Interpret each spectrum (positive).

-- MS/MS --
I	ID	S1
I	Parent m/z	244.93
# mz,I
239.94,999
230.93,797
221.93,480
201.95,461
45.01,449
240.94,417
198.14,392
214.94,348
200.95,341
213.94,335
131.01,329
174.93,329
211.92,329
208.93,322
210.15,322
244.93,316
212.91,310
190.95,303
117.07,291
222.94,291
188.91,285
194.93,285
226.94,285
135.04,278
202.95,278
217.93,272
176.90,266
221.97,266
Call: Reads as inorganic or metal-containing ion. It comes off at 48.7 min.

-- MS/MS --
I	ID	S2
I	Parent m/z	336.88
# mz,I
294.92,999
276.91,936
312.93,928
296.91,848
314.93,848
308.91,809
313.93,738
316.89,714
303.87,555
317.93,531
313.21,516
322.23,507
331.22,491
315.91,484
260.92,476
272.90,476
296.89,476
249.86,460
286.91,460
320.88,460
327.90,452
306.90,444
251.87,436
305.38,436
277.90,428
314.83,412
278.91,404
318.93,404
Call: Reads as inorganic or metal-containing ion. It comes off at 48.9 min.

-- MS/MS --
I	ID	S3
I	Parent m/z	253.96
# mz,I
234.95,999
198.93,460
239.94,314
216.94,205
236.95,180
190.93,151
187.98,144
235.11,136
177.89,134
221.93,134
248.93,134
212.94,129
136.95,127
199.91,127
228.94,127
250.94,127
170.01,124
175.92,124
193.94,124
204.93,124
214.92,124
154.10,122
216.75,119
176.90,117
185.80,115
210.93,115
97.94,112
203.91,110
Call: Reads as inorganic or metal-containing ion. It comes off at 49.5 min.

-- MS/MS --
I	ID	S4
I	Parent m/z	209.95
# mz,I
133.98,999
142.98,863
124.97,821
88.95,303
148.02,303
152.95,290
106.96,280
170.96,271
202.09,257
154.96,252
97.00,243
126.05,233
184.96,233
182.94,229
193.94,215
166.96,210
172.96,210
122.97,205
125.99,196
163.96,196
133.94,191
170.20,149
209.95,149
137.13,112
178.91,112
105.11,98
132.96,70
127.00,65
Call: Reads as inorganic or metal-containing ion. It comes off at 49.6 min.

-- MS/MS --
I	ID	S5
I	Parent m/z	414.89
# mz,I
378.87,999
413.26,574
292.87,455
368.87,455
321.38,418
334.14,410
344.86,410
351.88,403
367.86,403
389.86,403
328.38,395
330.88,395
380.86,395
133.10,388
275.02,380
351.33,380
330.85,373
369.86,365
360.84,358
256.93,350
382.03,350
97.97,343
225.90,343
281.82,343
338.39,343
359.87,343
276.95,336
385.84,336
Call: Reads as inorganic or metal-containing ion. It comes off at 48.8 min.

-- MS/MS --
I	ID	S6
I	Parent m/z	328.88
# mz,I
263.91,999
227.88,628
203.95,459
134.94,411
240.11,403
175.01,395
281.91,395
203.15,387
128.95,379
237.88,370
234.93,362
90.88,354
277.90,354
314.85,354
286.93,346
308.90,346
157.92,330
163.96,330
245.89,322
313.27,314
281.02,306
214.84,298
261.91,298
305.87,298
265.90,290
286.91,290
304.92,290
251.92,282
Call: Reads as inorganic or metal-containing ion. It comes off at 49.8 min.

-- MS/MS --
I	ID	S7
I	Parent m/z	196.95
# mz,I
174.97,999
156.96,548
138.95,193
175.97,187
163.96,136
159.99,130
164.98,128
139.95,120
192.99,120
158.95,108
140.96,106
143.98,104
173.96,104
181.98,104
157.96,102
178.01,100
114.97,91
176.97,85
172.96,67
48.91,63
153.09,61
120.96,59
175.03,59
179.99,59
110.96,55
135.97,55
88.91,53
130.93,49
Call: Reads as inorganic or metal-containing ion. It comes off at 49.9 min.

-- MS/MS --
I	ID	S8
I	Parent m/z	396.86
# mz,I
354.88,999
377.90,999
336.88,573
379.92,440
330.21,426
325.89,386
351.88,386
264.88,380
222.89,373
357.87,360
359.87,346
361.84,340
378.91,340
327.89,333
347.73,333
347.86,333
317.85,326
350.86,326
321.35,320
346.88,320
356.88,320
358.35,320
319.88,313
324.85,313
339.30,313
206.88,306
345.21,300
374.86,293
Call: Reads as inorganic or metal-containing ion. It comes off at 49.2 min.

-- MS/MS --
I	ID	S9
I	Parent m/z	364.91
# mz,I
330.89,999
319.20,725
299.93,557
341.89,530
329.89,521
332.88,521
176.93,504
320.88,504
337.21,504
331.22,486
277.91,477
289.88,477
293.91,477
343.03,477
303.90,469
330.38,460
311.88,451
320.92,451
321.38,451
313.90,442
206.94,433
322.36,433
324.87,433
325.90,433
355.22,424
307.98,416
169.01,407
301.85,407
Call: Reads as inorganic or metal-containing ion. It comes off at 49.1 min.

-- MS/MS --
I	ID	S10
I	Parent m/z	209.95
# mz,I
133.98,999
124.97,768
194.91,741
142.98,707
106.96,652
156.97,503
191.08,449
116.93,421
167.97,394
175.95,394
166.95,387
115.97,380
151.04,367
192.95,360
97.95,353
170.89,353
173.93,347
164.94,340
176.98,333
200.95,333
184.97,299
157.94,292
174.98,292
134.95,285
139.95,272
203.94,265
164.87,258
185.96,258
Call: Reads as inorganic or metal-containing ion. It comes off at 49.3 min.

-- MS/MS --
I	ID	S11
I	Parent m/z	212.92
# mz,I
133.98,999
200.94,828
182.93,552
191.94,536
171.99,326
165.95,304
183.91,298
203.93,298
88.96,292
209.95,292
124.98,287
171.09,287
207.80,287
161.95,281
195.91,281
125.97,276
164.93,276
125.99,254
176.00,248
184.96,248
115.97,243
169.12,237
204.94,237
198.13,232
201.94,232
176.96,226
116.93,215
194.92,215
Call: Reads as inorganic or metal-containing ion. It comes off at 49.3 min.

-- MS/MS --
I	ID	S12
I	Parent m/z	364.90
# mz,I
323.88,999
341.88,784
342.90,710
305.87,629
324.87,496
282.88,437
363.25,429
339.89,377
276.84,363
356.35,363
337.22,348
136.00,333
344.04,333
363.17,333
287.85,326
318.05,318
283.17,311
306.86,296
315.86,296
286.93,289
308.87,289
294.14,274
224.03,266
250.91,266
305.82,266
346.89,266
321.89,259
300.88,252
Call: Reads as inorganic or metal-containing ion. It comes off at 49.8 min.

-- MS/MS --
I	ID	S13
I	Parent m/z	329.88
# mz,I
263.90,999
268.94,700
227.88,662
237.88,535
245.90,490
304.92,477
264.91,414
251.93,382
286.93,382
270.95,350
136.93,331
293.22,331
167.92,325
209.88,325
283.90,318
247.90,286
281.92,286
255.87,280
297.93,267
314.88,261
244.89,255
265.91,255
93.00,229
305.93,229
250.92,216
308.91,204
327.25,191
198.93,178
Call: Reads as inorganic or metal-containing ion. It comes off at 49.8 min.

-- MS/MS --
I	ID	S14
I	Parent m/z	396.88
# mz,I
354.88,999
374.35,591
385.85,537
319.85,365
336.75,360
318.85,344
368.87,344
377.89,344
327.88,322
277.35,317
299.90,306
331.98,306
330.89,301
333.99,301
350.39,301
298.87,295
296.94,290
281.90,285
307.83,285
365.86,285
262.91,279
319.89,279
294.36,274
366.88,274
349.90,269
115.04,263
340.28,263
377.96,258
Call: Reads as inorganic or metal-containing ion. It comes off at 48.9 min.

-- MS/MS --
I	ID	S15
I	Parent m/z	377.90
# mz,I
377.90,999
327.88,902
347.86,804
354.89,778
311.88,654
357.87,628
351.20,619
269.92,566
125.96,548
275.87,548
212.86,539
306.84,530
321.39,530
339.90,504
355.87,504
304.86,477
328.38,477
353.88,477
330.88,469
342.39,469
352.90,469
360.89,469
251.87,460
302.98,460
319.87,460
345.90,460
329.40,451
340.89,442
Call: Reads as inorganic or metal-containing ion. It comes off at 48.7 min.

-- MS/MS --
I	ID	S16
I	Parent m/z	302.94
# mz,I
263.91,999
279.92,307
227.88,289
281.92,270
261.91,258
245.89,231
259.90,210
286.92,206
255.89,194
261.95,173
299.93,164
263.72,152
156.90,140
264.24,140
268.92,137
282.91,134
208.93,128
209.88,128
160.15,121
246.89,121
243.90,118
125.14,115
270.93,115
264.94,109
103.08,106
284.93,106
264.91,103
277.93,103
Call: Reads as inorganic or metal-containing ion. It comes off at 49.8 min.

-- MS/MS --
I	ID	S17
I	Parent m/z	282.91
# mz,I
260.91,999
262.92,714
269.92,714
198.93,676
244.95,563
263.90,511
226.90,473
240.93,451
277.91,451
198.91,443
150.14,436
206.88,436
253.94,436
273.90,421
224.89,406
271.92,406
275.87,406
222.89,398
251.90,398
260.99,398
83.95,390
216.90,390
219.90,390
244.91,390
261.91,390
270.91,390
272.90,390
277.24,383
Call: Reads as inorganic or metal-containing ion. It comes off at 48.7 min.

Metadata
Instrument: maXis
Dose: 10 mg per 100 uL
Run type: medium control
Material: plant feed
Dataset: Autism MIA mouse model 20140808
Tags: proteomics
Accession: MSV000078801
